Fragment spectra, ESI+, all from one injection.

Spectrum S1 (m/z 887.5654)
341.307 8 C21H41O3+
603.533 100
627.535 83 C41H71O4+
805.556 2
830.569 38
863.560 10
880.541 9
880.585 17
887.565 18 C47H84O13P+ (precursor)
What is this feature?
Best ion formula, uncertain: C47H84O13P+. This scan alone may not settle the call. tR 5.9 min.

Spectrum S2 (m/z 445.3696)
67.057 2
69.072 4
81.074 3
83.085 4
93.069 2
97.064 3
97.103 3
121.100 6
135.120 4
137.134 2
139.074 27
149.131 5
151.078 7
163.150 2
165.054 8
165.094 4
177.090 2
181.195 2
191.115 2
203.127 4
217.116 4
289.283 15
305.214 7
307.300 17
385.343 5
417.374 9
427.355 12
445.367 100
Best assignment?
The ion is C29H49O3+. This scan alone may not settle the call. tR 5.9 min.

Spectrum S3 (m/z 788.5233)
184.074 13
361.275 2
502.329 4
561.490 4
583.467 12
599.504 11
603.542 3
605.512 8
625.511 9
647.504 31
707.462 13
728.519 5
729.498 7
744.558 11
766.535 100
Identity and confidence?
Best ion formula, uncertain: C45H75NO8P+. tR 6.1 min.

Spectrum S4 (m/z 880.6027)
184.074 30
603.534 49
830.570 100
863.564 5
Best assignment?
Best ion formula, uncertain: C45H87NO13P+. This scan alone may not settle the call. tR 5.9 min.

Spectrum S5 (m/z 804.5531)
146.982 1 C2H5NaO4P+
184.074 1
599.505 2
621.487 13
745.481 15 C41H71NaO8P+
788.561 2
801.976 1
804.553 100 C44H80NNaO8P+ (precursor)
What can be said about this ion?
Ion C44H80NNaO8P+, likely [M+Na]+ of C44H80NO8P; structure open. Likely class: Glycerophospholipids. tR 6.1 min.

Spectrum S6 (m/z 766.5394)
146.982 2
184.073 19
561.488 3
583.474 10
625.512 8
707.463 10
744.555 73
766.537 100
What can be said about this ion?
Best ion formula, uncertain: C41H78NNaO8P+. This ion alone may not settle the call. tR 6.1 min.

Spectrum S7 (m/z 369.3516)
57.073 4
69.075 2
81.071 5 C6H9+
95.087 8 C7H11+
121.102 2 C9H13+
123.114 4
133.100 3
133.109 2
135.116 7 C10H15+
147.115 17
149.133 3 C11H17+
149.138 5
151.154 2
161.133 15 C12H17+
165.165 3 C12H21+
175.150 7 C13H19+
179.185 4
191.178 2 C14H23+
193.196 2 C14H25+
201.163 4 C15H21+
215.183 6
217.195 5 C16H25+
233.223 4
243.213 8 C18H27+
259.239 6
282.184 2
341.341 2
369.352 100 C27H45+ (precursor)
Best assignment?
The ion is C27H45+. tR 6.1 min.
Possible structures for C27H46O [M+H-H2O]+ (probability): Cholesterol, CC(C)CCCC(C)C1CCC2C3CC=C4CC(O)CCC4(C)C3CCC12C (0.17); CC(C)CCCC(C)C1CCC2C3CC(O)C4=CCCCC4(C)C3CCC12C (0.04); CC(C)CCCC(C)C1CCC2C3C(O)CC4=CCCCC4(C)C3CCC12C (0.04); something else (0.75)

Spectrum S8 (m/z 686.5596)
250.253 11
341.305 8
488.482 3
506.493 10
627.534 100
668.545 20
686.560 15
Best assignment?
The ion is C39H76NO8+. This scan alone may not settle the call. Much of the strong signal is not assigned to this ion. tR 5.9 min.

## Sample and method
Source: Mus musculus
This injection: treatment: maternal Mediterranean high-fat diet, no BPA; material: plasma; time: 10 months
Project: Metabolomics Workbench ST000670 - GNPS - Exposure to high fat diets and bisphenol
